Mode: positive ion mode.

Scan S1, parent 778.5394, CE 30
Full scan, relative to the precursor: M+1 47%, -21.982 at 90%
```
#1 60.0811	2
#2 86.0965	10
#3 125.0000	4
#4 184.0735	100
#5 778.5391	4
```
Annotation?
Tentative composition C42H78NNaO8P+. This ion alone may not settle the call. Observed at 4.3 min.
Fragment ions: 86.0965: C5H12N+; 778.5391: precursor

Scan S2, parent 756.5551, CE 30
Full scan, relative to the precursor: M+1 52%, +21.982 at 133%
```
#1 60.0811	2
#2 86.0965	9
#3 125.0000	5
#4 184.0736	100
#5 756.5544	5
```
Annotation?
Ion C42H79NO8P+, likely [M+H]+ of C42H78NO8P; structure open. Class: Glycerophospholipids. Observed at 4.3 min.
Fragment ions: 86.0965: C5H12N+; 125.0000: C2H6O4P+; 184.0736: C5H15NO4P+; 756.5544: precursor

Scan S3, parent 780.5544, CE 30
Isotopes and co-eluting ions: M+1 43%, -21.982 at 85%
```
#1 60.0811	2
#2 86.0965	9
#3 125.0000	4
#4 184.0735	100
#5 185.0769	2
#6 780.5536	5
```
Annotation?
Tentative composition C42H80NNaO8P+. Class: Glycerophospholipids. This ion alone may not settle the call. Observed at 4.3 min.
Fragment ions: 86.0965: C5H12N+; 780.5536: precursor

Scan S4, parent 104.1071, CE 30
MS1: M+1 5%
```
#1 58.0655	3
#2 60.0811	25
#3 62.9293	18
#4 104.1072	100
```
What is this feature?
[M]+ of C5H14NO, probably Choline, C[N+](C)(C)CCO. Class: Organonitrogen compounds. Observed at 4.4 min.
Fragment ions: 58.0655: C3H8N+ dimethyliminium; 60.0811: C3H10N+ protonated trimethylamine; 104.1072: precursor
Structure candidates for C5H14NO [M]+, most likely first: Choline, C[N+](C)(C)CCO (81%); something else (19%)

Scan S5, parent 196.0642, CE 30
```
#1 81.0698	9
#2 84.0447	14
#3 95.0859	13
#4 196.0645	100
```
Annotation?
[M+H]+ of C6H13NO4S, probably MES, O=S(=O)(O)CCN1CCOCC1. A better scan would help confirm this. The spectrum may be mixed. Observed at 4.4 min.
Fragment ions: 81.0698: C6H9+; 84.0447: C4H6NO+; 196.0645: precursor
Structure candidates for C6H13NO4S [M+H]+, most likely first: MES, O=S(=O)(O)CCN1CCOCC1 (88%); something else (12%)

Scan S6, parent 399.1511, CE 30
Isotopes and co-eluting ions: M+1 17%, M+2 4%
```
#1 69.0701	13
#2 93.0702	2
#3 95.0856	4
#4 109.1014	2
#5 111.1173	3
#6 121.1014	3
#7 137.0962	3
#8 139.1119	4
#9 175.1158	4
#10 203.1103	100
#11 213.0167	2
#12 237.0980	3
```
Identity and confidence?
Tentative composition C16H31O7S2+. Observed at 4.4 min.
Fragment ions: 69.0701: C5H9+; 139.1119: C9H15O+; 175.1158: C9H19OS+; 203.1103: C10H19O2S+

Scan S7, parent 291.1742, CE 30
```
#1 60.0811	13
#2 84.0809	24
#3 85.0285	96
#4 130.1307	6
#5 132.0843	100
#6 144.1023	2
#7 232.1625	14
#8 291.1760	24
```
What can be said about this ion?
Ion C13H27N2O3S+, likely [M+H]+ of C13H26N2O3S; structure open. Class: Carboxylic acids and derivatives. A better scan would help confirm this. The spectrum may be mixed. Observed at 4.4 min.
Fragment ions: 60.0811: C3H10N+; 84.0809: C5H10N+; 85.0285: C4H5O2+; 132.0843: C6H14NS+; 291.1760: precursor

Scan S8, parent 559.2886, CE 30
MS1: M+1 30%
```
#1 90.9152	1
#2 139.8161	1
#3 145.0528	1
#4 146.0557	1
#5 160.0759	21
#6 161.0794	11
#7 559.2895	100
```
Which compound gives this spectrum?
No annotation. Observed at 4.4 min.

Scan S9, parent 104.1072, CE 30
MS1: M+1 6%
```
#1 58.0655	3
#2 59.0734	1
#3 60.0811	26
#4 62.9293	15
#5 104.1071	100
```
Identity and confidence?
[M]+ of C5H14NO, probably Choline, C[N+](C)(C)CCO. Class: Organonitrogen compounds. Observed at 4.4 min.
Fragment ions: 58.0655: C3H8N+ dimethyliminium; 60.0811: C3H10N+ protonated trimethylamine; 104.1071: precursor
Structure candidates for C5H14NO [M]+, most likely first: Choline, C[N+](C)(C)CCO (81%); something else (19%)

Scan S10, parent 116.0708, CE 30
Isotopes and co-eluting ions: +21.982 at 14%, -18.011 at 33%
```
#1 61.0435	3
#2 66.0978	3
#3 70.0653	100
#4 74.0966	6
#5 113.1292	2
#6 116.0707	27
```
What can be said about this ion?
Ion C5H10NO2+, likely [M+H]+ of C5H9NO2; structure open. Class: Carboxylic acids and derivatives. Observed at 4.4 min.
Fragment ions: 70.0653: C4H8N+ (CH2O2 lost); 116.0707: precursor
Structure candidates for C5H9NO2 [M+H]+, most likely first: Proline, O=C(O)C1CCCN1 (36%); something else (64%)

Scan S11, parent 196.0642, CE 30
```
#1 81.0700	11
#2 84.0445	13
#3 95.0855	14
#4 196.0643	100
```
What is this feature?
Tentative composition C6H14NO4S+. A better scan would help confirm this. The spectrum may be mixed. Observed at 4.4 min.
Fragment ions: 81.0700: C6H9+; 84.0445: C4H6NO+; 196.0643: precursor

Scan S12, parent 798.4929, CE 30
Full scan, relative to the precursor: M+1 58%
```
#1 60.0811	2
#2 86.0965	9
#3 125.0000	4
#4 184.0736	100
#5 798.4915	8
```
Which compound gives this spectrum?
Tentative composition C42H73NO11P+. Class: Glycerophospholipids. Observed at 4.4 min.
Fragment ions: 86.0965: C5H12N+; 125.0000: C2H6O4P+; 184.0736: C5H15NO4P+; 798.4915: precursor

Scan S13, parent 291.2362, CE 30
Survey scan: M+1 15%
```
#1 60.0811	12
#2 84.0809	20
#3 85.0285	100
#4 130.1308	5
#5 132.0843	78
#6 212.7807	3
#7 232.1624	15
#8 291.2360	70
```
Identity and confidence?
Neutral losses: C3H9N to 232.1624. Small ions: 85.0285 C4H5O2+, 84.0809 C5H10N+, 60.0811 C3H10N+. Observed at 4.4 min.

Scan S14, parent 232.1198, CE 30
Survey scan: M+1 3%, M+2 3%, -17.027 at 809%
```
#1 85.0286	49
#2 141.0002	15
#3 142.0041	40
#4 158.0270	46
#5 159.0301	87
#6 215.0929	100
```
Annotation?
Neutral losses: NH3 to 215.0929. Small ions: 85.0286 C4H5O2+. Observed at 4.4 min.

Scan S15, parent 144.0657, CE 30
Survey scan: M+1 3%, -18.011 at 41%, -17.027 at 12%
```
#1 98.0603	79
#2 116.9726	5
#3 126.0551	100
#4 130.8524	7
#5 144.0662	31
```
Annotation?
Ion C6H10NO3+, likely [M+H]+ of C6H9NO3; structure open. Observed at 4.5 min.
Fragment ions: 98.0603: C5H8NO+ (CH2O2 lost); 126.0551: C6H8NO2+ (H2O lost); 144.0662: precursor
Structure candidates for C6H9NO3 [M+H]+, most likely first: 2-hydroxy-2-azabicyclo[3.1.0]hexane-1-carboxylic acid, O=C(O)C12CC1CCN2O (6%); 3-amino-2-(2-hydroxyethyl)-2H-furan-5-one, NC1=CC(=O)OC1CCO (3%); 3-hydroxy-3,4-dimethylpyrrolidine-2,5-dione, CC1C(=O)NC(=O)C1(C)O (3%); something else (88%)

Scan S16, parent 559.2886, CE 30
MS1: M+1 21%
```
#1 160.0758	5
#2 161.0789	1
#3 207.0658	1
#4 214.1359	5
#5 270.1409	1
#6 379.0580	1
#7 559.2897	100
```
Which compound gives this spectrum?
Not annotated. Observed at 4.5 min.

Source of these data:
Sample origin: Arabidopsis thaliana
MS platform: Thermo Q Exactive HF hybrid Orbitrap
Sample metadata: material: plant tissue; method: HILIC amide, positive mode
Study: Arabidopsis Nit1 knockout metabolomics
Accession: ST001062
